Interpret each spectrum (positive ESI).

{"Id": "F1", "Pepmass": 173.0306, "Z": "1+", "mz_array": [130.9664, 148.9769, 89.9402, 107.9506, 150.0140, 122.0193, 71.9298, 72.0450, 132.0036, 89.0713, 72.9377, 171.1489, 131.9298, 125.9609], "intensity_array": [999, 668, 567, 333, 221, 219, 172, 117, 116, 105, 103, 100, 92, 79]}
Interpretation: Reads as inorganic or metal-containing ion. Eluted at 144 s.

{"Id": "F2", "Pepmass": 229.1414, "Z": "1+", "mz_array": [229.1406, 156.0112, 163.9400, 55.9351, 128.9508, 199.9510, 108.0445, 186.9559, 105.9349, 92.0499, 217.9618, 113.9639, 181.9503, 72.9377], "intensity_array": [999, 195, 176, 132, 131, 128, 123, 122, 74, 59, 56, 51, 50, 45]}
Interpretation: Small ions: 92.0499 C6H6N+. Eluted at 144 s.

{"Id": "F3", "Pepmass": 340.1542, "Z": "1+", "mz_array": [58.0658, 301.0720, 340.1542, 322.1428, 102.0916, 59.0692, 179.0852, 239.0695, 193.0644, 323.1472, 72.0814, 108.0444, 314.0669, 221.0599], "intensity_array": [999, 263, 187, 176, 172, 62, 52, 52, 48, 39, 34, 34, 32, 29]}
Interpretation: Neutral losses: H2O to 322.1428. Small ions: 102.0916 C5H12NO+. Eluted at 145 s.

{"Id": "F4", "Pepmass": 399.2354, "Z": "1+", "mz_array": [399.2346, 106.0528, 89.0600, 73.0289, 108.0446, 133.0857, 70.0657, 184.0747, 72.0813, 86.0968, 107.0562, 130.0649, 110.0715, 177.1122], "intensity_array": [999, 103, 38, 35, 26, 20, 20, 18, 17, 15, 13, 12, 11, 11], "ion": ["C17H31N6O5+ precursor", "C6H6N2+•", "", "C3H5O2+", "C6H6NO+", "", "C4H8N+", "C10H8N4+•", "C4H10N+", "C5H12N+", "", "C9H8N+", "C5H8N3+", ""]}
Interpretation: Tentative composition C17H31N6O5+. The call may need more than this one scan. Eluted at 145 s.

{"Id": "F5", "Pepmass": 418.1483, "Z": "1+", "mz_array": [272.0887, 400.1360, 418.1463, 204.1015, 152.1069, 250.1064, 401.1393, 89.0602, 178.0861, 222.1123, 273.0926, 150.0911, 160.1119, 188.1061], "intensity_array": [999, 918, 525, 339, 226, 195, 181, 137, 135, 134, 127, 122, 110, 105], "ion": ["C12H16O7+•", "C19H23NNaO7+", "C19H25NNaO8+ precursor", "C12H14NO2+", "C9H14NO+", "C11H17NNaO4+", "", "C4H9O2+", "C10H12NO2+", "C12H16NO3+", "", "C9H12NO+", "C11H14N+", ""]}
Interpretation: Likely formula C19H25NO8 ([M+Na]+, ion C19H25NNaO8+). This ion alone may not settle the call. Eluted at 147 s.

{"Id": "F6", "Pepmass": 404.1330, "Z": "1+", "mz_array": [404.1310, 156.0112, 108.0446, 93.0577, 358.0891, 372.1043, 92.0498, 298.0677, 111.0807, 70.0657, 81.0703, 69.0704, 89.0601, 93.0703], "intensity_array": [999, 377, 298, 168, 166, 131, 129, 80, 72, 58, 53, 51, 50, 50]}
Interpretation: Candidate ion formulas, none certain: C24H22NO3S+ (82% of fragment height). Small ions: 111.0807 C7H11O+, 108.0446 C6H6NO+, 93.0703 C7H9+, 92.0498 C6H6N+, 89.0601 C4H9O2+, 81.0703 C6H9+, 70.0657 C4H8N+, 69.0704 C5H9+. Eluted at 147 s.

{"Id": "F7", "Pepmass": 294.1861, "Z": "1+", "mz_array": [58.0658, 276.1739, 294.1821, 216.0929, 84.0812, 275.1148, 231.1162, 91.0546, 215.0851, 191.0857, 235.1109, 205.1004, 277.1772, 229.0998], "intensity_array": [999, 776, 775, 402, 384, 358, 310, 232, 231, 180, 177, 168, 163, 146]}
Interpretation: Small ions: 91.0546 C7H7+, 84.0812 C5H10N+. Eluted at 148 s.

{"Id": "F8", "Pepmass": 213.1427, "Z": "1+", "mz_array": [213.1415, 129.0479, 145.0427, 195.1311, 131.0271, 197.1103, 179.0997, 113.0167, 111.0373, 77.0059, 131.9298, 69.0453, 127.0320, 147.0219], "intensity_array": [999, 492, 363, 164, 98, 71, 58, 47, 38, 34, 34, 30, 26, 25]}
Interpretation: Neutral losses: H2O to 195.1311. Small ions: 69.0453 C3H5N2+. Eluted at 148 s.

{"Id": "F9", "Pepmass": 292.1705, "Z": "1+", "mz_array": [292.1687, 273.1179, 84.0812, 229.1007, 91.0546, 58.0658, 191.0854, 275.1155, 178.0775, 219.1165, 228.0928, 247.1114, 204.0926, 274.1201], "intensity_array": [999, 487, 460, 427, 308, 307, 177, 163, 151, 144, 119, 117, 105, 97], "ion": ["C20H22NO+ precursor", "", "C5H10N+", "C18H13+", "C7H7+", "C3H8N+", "C15H11+", "", "C14H10+•", "C17H15+", "C18H12+•", "C18H15O+", "", ""]}
Interpretation: Likely formula C20H21NO ([M+H]+, ion C20H22NO+). This scan alone may not settle the call. Eluted at 149 s.
Possible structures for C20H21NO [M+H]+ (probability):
  CN(C)CCC=C1c2ccccc2C2OC2c2ccccc21, p=17%
  CN(C)CCC=C1c2ccccc2CC(=O)c2ccccc21 (in silico), p=10%
  other, p=73%

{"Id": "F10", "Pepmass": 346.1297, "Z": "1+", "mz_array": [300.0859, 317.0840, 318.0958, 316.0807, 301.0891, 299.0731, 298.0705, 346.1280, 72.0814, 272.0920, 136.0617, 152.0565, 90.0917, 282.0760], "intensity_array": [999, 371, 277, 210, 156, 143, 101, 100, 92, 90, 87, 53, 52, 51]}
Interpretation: Small ions: 136.0617 C5H6N5+, 90.0917 C4H12NO+, 72.0814 C4H10N+. Eluted at 149 s.

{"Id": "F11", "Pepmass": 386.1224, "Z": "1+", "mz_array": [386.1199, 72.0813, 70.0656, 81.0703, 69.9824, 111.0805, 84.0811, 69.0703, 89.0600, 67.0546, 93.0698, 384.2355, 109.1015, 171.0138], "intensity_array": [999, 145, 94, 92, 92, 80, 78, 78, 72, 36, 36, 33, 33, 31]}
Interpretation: Small ions: 111.0805 C7H11O+, 109.1015 C8H13+, 93.0698 C7H9+, 89.0600 C4H9O2+, 84.0811 C5H10N+, 81.0703 C6H9+, 72.0813 C4H10N+, 70.0656 C4H8N+, 69.0703 C5H9+, 67.0546 C5H7+. Eluted at 150 s.

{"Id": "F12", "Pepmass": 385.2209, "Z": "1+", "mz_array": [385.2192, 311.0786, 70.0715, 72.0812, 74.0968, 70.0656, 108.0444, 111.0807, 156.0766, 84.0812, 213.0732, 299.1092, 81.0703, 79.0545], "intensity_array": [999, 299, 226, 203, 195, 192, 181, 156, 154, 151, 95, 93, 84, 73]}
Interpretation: Small ions: 156.0766 C6H10N3O2+, 111.0807 C7H11O+, 108.0444 C6H6NO+, 84.0812 C5H10N+, 81.0703 C6H9+, 79.0545 C6H7+, 74.0968 C4H12N+, 72.0812 C4H10N+, 70.0656 C4H8N+. Eluted at 150 s.

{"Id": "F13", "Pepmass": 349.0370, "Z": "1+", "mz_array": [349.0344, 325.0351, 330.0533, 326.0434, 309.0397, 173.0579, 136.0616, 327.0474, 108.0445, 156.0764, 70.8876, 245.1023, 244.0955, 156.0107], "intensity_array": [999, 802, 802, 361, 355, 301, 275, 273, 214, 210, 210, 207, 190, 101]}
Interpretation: Small ions: 136.0616 C5H6N5+, 108.0445 C6H6NO+. Eluted at 151 s.

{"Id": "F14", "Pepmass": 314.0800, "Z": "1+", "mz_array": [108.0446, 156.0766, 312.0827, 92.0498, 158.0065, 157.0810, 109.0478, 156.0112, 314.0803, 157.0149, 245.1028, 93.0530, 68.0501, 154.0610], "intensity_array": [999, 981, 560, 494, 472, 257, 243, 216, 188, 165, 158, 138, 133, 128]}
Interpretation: Small ions: 156.0766 C6H10N3O2+, 154.0610 C6H8N3O2+, 108.0446 C6H6NO+, 92.0498 C6H6N+, 68.0501 C4H6N+. Eluted at 151 s.

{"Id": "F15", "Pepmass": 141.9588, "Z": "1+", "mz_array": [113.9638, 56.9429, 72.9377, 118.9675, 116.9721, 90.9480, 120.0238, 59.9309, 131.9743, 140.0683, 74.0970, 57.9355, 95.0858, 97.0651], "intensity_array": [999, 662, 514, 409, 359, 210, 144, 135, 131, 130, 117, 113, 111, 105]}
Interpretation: Reads as inorganic or metal-containing ion. Eluted at 152 s.

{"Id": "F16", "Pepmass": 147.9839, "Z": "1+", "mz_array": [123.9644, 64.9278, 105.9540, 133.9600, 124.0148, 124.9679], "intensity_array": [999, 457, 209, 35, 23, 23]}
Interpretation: Reads as inorganic or metal-containing ion. Eluted at 153 s.

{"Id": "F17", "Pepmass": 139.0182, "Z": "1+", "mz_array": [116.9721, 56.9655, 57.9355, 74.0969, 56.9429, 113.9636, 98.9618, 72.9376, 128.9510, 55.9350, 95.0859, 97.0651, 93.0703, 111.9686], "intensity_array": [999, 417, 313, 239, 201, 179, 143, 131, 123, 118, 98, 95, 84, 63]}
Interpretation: Reads as inorganic or metal-containing ion. Eluted at 153 s.

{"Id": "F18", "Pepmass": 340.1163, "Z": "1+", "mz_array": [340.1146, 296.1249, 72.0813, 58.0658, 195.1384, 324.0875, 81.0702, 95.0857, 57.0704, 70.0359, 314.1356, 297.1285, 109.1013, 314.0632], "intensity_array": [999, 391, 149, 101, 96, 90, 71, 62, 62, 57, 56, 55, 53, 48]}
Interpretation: Tentative composition C17H19NNaO5+. Eluted at 153 s.

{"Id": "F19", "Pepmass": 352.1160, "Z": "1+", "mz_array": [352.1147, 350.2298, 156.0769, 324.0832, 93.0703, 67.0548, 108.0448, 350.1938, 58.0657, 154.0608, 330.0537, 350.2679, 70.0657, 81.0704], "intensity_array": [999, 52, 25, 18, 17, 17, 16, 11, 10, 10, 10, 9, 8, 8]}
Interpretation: Small ions: 156.0769 C6H10N3O2+, 154.0608 C6H8N3O2+, 108.0448 C6H6NO+, 93.0703 C7H9+, 81.0704 C6H9+, 70.0657 C4H8N+, 67.0548 C5H7+, 58.0657 C3H8N+. Eluted at 153 s.

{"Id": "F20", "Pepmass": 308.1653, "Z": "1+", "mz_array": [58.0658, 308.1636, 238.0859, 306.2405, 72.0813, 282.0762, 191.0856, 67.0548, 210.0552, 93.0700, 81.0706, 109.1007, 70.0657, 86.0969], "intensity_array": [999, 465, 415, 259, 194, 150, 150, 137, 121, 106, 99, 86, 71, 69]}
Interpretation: Small ions: 93.0700 C7H9+, 86.0969 C5H12N+, 81.0706 C6H9+, 72.0813 C4H10N+, 70.0657 C4H8N+, 67.0548 C5H7+. Eluted at 153 s.

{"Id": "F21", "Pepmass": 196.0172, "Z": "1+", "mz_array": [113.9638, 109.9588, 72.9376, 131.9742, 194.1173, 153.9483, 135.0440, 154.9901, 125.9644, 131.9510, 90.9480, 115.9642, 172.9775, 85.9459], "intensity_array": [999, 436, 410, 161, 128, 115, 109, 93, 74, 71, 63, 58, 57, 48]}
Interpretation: Reads as inorganic or metal-containing ion. Eluted at 153 s.

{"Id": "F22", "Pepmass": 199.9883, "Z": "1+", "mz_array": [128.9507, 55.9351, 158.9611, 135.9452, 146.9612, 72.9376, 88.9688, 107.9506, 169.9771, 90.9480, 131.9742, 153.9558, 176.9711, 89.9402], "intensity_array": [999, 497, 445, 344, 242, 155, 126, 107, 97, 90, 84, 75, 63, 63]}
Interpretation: Reads as inorganic or metal-containing ion. Eluted at 154 s.

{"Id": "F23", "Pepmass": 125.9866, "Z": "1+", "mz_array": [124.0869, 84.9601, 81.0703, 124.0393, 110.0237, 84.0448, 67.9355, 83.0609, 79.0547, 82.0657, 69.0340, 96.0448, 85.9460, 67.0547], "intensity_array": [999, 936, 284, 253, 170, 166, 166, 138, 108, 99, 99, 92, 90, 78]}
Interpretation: Unassigned. Eluted at 154 s.

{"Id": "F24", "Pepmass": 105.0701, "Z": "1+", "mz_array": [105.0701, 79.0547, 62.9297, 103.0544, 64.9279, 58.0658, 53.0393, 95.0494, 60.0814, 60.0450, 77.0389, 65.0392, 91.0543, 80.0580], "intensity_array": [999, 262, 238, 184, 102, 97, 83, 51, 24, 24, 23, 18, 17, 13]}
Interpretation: The ion is C8H9+. Eluted at 155 s.

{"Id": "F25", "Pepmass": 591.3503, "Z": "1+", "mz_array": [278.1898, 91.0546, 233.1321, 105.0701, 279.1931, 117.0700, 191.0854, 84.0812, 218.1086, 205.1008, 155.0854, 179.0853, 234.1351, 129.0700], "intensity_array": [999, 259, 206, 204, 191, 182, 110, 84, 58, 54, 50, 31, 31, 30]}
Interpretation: Small ions: 117.0700 C9H9+, 105.0701 C8H9+, 91.0546 C7H7+, 84.0812 C5H10N+. Eluted at 156 s.

{"Id": "F26", "Pepmass": 203.0849, "Z": "1+", "mz_array": [203.0852, 190.0776, 189.0693, 113.9640, 178.0774, 165.0695, 155.0601, 145.0645], "intensity_array": [999, 92, 24, 13, 10, 7, 7, 5], "ion": ["C16H11+ precursor", "C15H10+•", "C15H9+", "", "C14H10+•", "C13H9+", "", ""]}
Interpretation: Tentative composition C16H11+. May be an in-source fragment. Eluted at 156 s.

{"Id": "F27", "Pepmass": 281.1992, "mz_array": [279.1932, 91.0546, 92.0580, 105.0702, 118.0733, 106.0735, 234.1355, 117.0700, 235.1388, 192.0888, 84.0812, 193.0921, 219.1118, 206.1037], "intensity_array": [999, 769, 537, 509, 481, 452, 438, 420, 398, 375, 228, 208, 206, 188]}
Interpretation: Small ions: 117.0700 C9H9+, 105.0702 C8H9+, 91.0546 C7H7+, 84.0812 C5H10N+. Eluted at 156 s.

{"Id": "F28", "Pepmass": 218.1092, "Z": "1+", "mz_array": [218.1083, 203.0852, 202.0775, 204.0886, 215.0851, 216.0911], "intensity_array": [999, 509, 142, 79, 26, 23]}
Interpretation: Candidate ion formulas, none certain: C12H13FN3+ (71% of fragment height). Top candidate: [M+H]+ of C12H12FN3. Eluted at 156 s.

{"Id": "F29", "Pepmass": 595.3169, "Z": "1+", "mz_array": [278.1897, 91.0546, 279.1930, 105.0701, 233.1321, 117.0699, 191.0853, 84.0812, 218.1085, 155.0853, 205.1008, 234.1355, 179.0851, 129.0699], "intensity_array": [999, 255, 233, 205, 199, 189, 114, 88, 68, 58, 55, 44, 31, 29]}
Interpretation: Small ions: 155.0853 C12H11+, 117.0699 C9H9+, 105.0701 C8H9+, 91.0546 C7H7+, 84.0812 C5H10N+. Eluted at 157 s.

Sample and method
MS platform: Q Exactive Plus
Run type: standard
Method: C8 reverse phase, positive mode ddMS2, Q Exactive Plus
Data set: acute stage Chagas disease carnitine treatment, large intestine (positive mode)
